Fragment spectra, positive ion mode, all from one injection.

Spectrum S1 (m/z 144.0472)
m/z 51.0223 intensiteit 100 (C4H3+)
m/z 52.0195 intensiteit 20 (C3H2N+)
m/z 52.0290 intensiteit 36
m/z 54.0351 intensiteit 5
m/z 56.9762 intensiteit 14
m/z 58.9947 intensiteit 12 (C2H3S+)
m/z 61.9827 intensiteit 27
m/z 63.0217 intensiteit 53 (C5H3+)
m/z 68.0472 intensiteit 23
m/z 70.9941 intensiteit 47 (C3H3S+)
m/z 75.0082 intensiteit 28
m/z 80.0462 intensiteit 13
m/z 84.0039 intensiteit 4
m/z 86.0038 intensiteit 42
m/z 89.0379 intensiteit 18
m/z 112.0187 intensiteit 9
What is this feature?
Likely formula C6H9NOS ([M+H]+, ion C6H10NOS+). RT 0.7 min.

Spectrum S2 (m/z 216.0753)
m/z 50.0124 intensiteit 32
m/z 51.0225 intensiteit 46 (C4H3+)
m/z 52.0144 intensiteit 17
m/z 52.0272 intensiteit 10
m/z 64.0179 intensiteit 100 (C4H2N+)
m/z 68.0477 intensiteit 9 (C4H6N+)
m/z 75.0205 intensiteit 26
m/z 76.0223 intensiteit 9
m/z 76.0312 intensiteit 8
m/z 78.0329 intensiteit 29 (C5H4N+)
m/z 79.0410 intensiteit 22
m/z 87.0099 intensiteit 21
m/z 89.0339 intensiteit 18 (C2H5N2O2+)
m/z 91.0278 intensiteit 23 (C5H3N2+)
m/z 92.0336 intensiteit 12
m/z 101.0341 intensiteit 9 (C3H5N2O2+)
m/z 102.0330 intensiteit 16 (C7H4N+)
m/z 103.0405 intensiteit 42
m/z 104.0503 intensiteit 14 (C7H6N+)
m/z 118.0416 intensiteit 36
m/z 119.0488 intensiteit 14 (C8H7O+)
m/z 128.0478 intensiteit 19 (C9H6N+)
m/z 129.0461 intensiteit 32
m/z 130.0474 intensiteit 10
m/z 141.0366 intensiteit 8
m/z 143.0606 intensiteit 19 (C9H7N2+)
m/z 156.0517 intensiteit 9
m/z 158.0665 intensiteit 11
Which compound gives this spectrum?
Ion formula probably C11H10N3O2+. This scan alone may not settle the call. RT 0.7 min.

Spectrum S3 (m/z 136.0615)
m/z 50.0144 intensiteit 38
m/z 51.0112 intensiteit 32
m/z 51.0226 intensiteit 37
m/z 53.0125 intensiteit 24 (C2HN2+)
m/z 53.0375 intensiteit 28
m/z 55.0588 intensiteit 15
m/z 55.9335 intensiteit 100
m/z 63.0193 intensiteit 20
m/z 64.0055 intensiteit 59
m/z 65.0135 intensiteit 44 (C3HN2+)
m/z 65.0386 intensiteit 4
m/z 66.0213 intensiteit 30
m/z 67.0417 intensiteit 18
m/z 67.9340 intensiteit 3
m/z 80.0482 intensiteit 10
m/z 81.9357 intensiteit 39
m/z 94.0652 intensiteit 13
What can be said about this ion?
Ion formula probably C5H6N5+. RT 0.6 min.

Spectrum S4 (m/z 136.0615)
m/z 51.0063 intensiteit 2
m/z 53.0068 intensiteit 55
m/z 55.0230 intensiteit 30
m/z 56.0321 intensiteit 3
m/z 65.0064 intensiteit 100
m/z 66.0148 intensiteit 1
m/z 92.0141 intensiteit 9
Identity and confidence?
Ion formula probably C5H6N5+. This scan alone may not settle the call. Some main peaks are unassigned, so the spectrum may be mixed. RT 0.6 min.

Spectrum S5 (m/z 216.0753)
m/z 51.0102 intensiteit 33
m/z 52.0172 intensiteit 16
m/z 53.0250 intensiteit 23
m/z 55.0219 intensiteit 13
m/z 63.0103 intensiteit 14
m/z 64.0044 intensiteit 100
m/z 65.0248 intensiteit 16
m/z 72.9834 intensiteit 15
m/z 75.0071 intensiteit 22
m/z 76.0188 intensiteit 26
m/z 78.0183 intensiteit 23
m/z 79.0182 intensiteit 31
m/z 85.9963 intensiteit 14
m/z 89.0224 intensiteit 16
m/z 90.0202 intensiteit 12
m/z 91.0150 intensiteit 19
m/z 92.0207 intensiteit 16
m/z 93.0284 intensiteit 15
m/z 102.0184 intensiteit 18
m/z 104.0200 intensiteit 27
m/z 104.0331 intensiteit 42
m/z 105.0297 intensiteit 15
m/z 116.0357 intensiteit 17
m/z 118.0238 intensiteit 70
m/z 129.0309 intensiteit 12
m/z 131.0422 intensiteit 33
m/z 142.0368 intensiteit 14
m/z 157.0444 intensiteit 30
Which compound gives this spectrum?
Ion formula probably C11H10N3O2+. This scan alone may not settle the call. Some main peaks are unassigned, so the spectrum may be mixed. RT 0.7 min.

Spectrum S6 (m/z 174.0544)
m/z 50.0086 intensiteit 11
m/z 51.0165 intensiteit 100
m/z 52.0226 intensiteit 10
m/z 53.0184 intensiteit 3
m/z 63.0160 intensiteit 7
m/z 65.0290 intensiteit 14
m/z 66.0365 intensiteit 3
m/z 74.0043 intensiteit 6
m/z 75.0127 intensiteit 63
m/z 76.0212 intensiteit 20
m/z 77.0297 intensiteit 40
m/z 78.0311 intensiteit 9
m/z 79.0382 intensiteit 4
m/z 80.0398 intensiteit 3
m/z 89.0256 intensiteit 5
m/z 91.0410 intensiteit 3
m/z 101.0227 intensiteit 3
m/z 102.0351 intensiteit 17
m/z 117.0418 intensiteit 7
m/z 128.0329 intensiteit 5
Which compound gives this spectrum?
Ion formula C10H8NO2+; adduct and structure open. This scan alone may not settle the call. Some main peaks are unassigned, so the spectrum may be mixed. RT 0.6 min.

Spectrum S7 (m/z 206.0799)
m/z 51.0244 intensiteit 34 (C4H3+)
m/z 53.0376 intensiteit 62 (C4H5+)
m/z 54.0310 intensiteit 20
m/z 55.0280 intensiteit 27
m/z 63.0229 intensiteit 24 (C5H3+)
m/z 64.0295 intensiteit 15
m/z 65.0359 intensiteit 43
m/z 66.0089 intensiteit 13
m/z 69.0437 intensiteit 19
m/z 74.0122 intensiteit 36
m/z 76.0160 intensiteit 15
m/z 77.0389 intensiteit 16 (C6H5+)
m/z 79.0529 intensiteit 10 (C6H7+)
m/z 79.9778 intensiteit 12
m/z 80.0488 intensiteit 100 (C5H6N+)
m/z 89.0368 intensiteit 80 (C7H5+)
m/z 90.0417 intensiteit 17
m/z 92.0467 intensiteit 30
m/z 94.0263 intensiteit 11
m/z 95.0347 intensiteit 35
m/z 96.0383 intensiteit 22
m/z 100.0331 intensiteit 23
m/z 103.0530 intensiteit 8 (C8H7+)
m/z 109.0489 intensiteit 33
m/z 117.0511 intensiteit 11
m/z 118.0372 intensiteit 18
m/z 128.0458 intensiteit 19
m/z 132.0424 intensiteit 10 (C8H6NO+)
Annotation?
Ion formula probably C11H12NO3+. RT 0.7 min.

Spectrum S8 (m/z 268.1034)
m/z 51.9340 intensiteit 6
m/z 55.0234 intensiteit 18
m/z 56.0137 intensiteit 5 (C2H2NO+)
m/z 57.0258 intensiteit 15
m/z 58.0264 intensiteit 11
m/z 65.0052 intensiteit 16
m/z 67.0233 intensiteit 23
m/z 67.9235 intensiteit 11
m/z 68.9613 intensiteit 10
m/z 69.0260 intensiteit 11
m/z 73.0182 intensiteit 14
m/z 77.0046 intensiteit 8
m/z 82.0317 intensiteit 19
m/z 92.0137 intensiteit 29
m/z 94.0279 intensiteit 10 (C5H4NO+)
m/z 119.0208 intensiteit 100
m/z 120.0193 intensiteit 10
m/z 120.0321 intensiteit 8
m/z 121.0255 intensiteit 3
m/z 136.0449 intensiteit 12
Identity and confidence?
[M+H]+ of C10H13N5O4, probably Adenosine, Nc1ncnc2c1ncn2C1OC(CO)C(O)C1O. Likely class: Purine nucleosides. This scan alone may not settle the call. RT 0.6 min.
Chance of each structure for C10H13N5O4 [M+H]+: 74% Adenosine, Nc1ncnc2c1ncn2C1OC(CO)C(O)C1O; 26% none of these

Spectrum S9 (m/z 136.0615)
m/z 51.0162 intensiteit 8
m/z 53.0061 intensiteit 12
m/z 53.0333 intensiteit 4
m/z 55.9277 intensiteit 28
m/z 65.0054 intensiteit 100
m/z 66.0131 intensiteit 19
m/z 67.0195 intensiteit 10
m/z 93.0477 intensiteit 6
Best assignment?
Ion formula probably C5H6N5+. Some main peaks are unassigned, so the spectrum may be mixed. RT 0.6 min.

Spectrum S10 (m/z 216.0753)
m/z 50.0146 intensiteit 24
m/z 51.0222 intensiteit 28 (C4H3+)
m/z 52.0153 intensiteit 42
m/z 53.0108 intensiteit 33
m/z 53.0372 intensiteit 23 (C4H5+)
m/z 63.0199 intensiteit 21
m/z 64.0178 intensiteit 100 (C4H2N+)
m/z 66.0319 intensiteit 21
m/z 72.9354 intensiteit 22
m/z 72.9964 intensiteit 32
m/z 75.0191 intensiteit 17
m/z 76.0307 intensiteit 31
m/z 77.0366 intensiteit 54
m/z 79.0380 intensiteit 26
m/z 89.0386 intensiteit 54 (C7H5+)
m/z 91.0272 intensiteit 27 (C5H3N2+)
m/z 92.0341 intensiteit 47
m/z 102.0312 intensiteit 17
m/z 103.0421 intensiteit 37
m/z 105.0494 intensiteit 45
m/z 118.0394 intensiteit 60 (C6H4N3+)
m/z 118.9179 intensiteit 22
m/z 120.0659 intensiteit 23
m/z 126.0369 intensiteit 17
m/z 129.0447 intensiteit 34 (C8H5N2+)
m/z 130.0606 intensiteit 16
m/z 156.0549 intensiteit 26 (C9H6N3+)
m/z 157.0618 intensiteit 39
Annotation?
Ion formula probably C11H10N3O2+. This scan alone may not settle the call. RT 0.7 min.

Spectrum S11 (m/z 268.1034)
m/z 55.0111 intensiteit 11
m/z 55.0198 intensiteit 11
m/z 59.0311 intensiteit 8
m/z 65.0047 intensiteit 21
m/z 67.0215 intensiteit 20
m/z 71.0020 intensiteit 3
m/z 77.0016 intensiteit 9
m/z 82.0293 intensiteit 3
m/z 91.0049 intensiteit 3
m/z 92.0123 intensiteit 68
m/z 93.0195 intensiteit 4
m/z 94.0299 intensiteit 20 (C5H4NO+)
m/z 109.0378 intensiteit 8
m/z 119.0220 intensiteit 100
m/z 120.0236 intensiteit 10
m/z 121.0258 intensiteit 2
m/z 136.0444 intensiteit 8
Which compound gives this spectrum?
[M+H]+ of C10H13N5O4, probably Adenosine, Nc1ncnc2c1ncn2C1OC(CO)C(O)C1O. Likely class: Purine nucleosides. This scan alone may not settle the call. RT 0.6 min.
Chance of each structure for C10H13N5O4 [M+H]+: 74% Adenosine, Nc1ncnc2c1ncn2C1OC(CO)C(O)C1O; 26% none of these

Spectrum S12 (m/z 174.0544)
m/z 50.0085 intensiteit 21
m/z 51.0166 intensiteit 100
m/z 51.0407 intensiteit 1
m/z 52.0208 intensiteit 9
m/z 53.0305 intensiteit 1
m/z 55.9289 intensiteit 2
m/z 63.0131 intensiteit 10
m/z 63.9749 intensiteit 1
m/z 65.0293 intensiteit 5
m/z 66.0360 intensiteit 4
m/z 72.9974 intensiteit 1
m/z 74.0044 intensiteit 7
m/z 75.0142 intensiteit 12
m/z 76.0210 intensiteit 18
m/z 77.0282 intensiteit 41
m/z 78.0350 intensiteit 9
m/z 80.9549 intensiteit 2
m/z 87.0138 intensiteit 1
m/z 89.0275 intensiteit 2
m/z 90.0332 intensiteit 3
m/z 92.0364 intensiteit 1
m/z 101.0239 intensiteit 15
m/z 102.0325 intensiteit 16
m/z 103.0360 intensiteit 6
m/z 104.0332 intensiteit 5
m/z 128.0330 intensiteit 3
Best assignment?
Ion formula C10H8NO2+; adduct and structure open. This scan alone may not settle the call. Some main peaks are unassigned, so the spectrum may be mixed. RT 0.6 min.

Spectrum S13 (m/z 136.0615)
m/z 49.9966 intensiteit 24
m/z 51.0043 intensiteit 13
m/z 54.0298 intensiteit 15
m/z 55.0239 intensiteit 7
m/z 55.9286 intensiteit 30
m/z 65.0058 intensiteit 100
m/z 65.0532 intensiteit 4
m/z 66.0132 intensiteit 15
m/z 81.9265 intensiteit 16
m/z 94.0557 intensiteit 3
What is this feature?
Ion formula probably C5H6N5+. Some main peaks are unassigned, so the spectrum may be mixed. RT 0.6 min.

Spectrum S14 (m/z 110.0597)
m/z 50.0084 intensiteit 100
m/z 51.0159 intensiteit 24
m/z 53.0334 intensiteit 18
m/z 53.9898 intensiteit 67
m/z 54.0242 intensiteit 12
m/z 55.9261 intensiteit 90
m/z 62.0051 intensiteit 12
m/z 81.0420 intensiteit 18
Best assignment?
Ion formula C6H8NO+; adduct and structure open. Some main peaks are unassigned, so the spectrum may be mixed. RT 0.5 min.

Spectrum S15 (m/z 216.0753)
m/z 50.0153 intensiteit 11
m/z 51.0237 intensiteit 13 (C4H3+)
m/z 52.0151 intensiteit 14
m/z 53.0366 intensiteit 9
m/z 55.9331 intensiteit 6
m/z 62.0131 intensiteit 8
m/z 64.0178 intensiteit 100 (C4H2N+)
m/z 66.0325 intensiteit 19 (C4H4N+)
m/z 75.0199 intensiteit 6
m/z 76.0279 intensiteit 11
m/z 77.0366 intensiteit 11
m/z 78.0477 intensiteit 6
m/z 79.0390 intensiteit 27
m/z 89.0368 intensiteit 17 (C7H5+)
m/z 91.0281 intensiteit 8 (C5H3N2+)
m/z 92.0344 intensiteit 27
m/z 93.0506 intensiteit 8
m/z 102.0340 intensiteit 11 (C7H4N+)
m/z 103.0434 intensiteit 20
m/z 115.0451 intensiteit 8
m/z 118.0377 intensiteit 25
m/z 119.0426 intensiteit 12
m/z 127.0385 intensiteit 10
m/z 128.0484 intensiteit 5 (C9H6N+)
m/z 129.0435 intensiteit 20 (C8H5N2+)
m/z 156.0596 intensiteit 7
m/z 170.0671 intensiteit 15
m/z 171.0786 intensiteit 9
Which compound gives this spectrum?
Ion formula probably C11H10N3O2+. This scan alone may not settle the call. RT 0.7 min.
Chance of each structure for C11H9N3O2 [M+H]+: 21% Pirquinozol, O=c1[nH]c2ccccc2c2cc(CO)nn12; 79% none of these

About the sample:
Organism: Antarctic bacteria
Acquired on: Agilent QTOF
Preparation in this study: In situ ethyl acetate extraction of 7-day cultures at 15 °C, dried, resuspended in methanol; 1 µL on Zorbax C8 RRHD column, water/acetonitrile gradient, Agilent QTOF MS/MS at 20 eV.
Sample metadata: medium: IMA
Study: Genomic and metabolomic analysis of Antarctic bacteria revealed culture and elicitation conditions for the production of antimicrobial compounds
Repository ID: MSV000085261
